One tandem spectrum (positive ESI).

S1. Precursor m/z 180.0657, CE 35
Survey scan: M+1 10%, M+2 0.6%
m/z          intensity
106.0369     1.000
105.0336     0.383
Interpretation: Precursor loses C2H5NO2 to 105.0336. Ion formula C9H10NO3+; adduct and structure open. Some main peaks are unassigned, so the spectrum may be mixed. tR 5.1 min.

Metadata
Instrument: Thermo Orbitrap Exploris 480
Run type: pooled QC
Run details: sample source: Solvent Mixture; chromatography: Reversed phase; ACQUITY UPLC HSS C18 (100 x 2.1mm,1.8um)
Title: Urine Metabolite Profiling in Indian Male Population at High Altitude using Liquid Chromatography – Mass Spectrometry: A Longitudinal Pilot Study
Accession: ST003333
